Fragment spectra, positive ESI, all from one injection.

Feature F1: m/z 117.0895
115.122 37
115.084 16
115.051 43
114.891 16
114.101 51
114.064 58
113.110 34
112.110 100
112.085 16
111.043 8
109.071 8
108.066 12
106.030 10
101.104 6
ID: No confident formula. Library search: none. Observed at 5.2 min. Energy setting: 6.9.

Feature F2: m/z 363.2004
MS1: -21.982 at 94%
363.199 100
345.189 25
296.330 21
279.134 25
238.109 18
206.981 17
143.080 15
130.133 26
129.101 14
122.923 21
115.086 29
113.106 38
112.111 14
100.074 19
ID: Mass differences fit H2O to 345.189. Low-mass fragments fit 143.080 C6H11N2O2+, 130.133 C6H16N3+, 115.086 C5H11N2O+, 113.106 C6H13N2+, 112.111 C7H14N+. No confident formula. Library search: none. Observed at 5.1 min. Energy setting: 27.

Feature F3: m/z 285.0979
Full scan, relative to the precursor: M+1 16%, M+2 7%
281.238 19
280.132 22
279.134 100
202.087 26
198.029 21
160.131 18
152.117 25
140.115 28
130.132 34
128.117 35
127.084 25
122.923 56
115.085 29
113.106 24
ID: Tentative composition C14H18KN2O2+. Another ion of the same compound would help confirm this. Much of the strong signal is not assigned to this ion. Observed at 5.1 min. Energy setting: 20.

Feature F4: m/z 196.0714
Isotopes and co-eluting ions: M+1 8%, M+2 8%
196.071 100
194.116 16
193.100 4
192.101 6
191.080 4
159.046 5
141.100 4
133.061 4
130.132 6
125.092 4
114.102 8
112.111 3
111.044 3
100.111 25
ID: Composition C8H15KNO2+; not identified further. Another ion of the same compound would help confirm this. Observed at 5.2 min. Energy setting: 13.

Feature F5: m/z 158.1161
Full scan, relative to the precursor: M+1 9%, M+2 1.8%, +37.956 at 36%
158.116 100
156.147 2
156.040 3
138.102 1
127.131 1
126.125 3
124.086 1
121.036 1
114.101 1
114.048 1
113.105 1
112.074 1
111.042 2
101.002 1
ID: Tentative composition C8H16NO2+. Observed at 5.1 min. Energy setting: 10.

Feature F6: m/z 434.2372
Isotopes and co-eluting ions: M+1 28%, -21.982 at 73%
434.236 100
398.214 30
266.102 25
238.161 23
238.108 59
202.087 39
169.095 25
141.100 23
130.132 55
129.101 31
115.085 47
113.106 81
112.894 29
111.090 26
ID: Mass differences fit 2 H2O to 398.214. Low-mass fragments fit 130.132 C6H16N3+, 115.085 C5H11N2O+, 113.106 C6H13N2+. No confident formula. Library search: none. Observed at 5.1 min. Energy setting: 32.

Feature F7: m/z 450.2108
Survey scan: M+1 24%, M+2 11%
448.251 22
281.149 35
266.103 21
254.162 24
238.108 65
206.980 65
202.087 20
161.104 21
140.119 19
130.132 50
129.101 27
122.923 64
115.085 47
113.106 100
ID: Low-mass fragments fit 130.132 C6H16N3+, 115.085 C5H11N2O+, 113.106 C6H13N2+. No confident formula. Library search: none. Observed at 5.1 min. Energy setting: 34.

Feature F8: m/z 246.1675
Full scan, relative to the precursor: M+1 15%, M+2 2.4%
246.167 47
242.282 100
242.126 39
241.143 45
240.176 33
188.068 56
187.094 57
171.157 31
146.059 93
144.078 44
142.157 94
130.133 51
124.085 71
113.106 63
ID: Composition C12H24NO4+; not identified further. A better scan would help confirm this. Much of the strong signal is not assigned to this ion. Observed at 5.2 min. Energy setting: 17.

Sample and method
Sample origin: Homo sapiens
Mass spectrometer: Agilent 6550 QTOF
Sample metadata: clinical group: unexplained infertility; method: HILIC positive mode; material: follicular fluid; fertility status: UI; sample source: Follicular fluid
Data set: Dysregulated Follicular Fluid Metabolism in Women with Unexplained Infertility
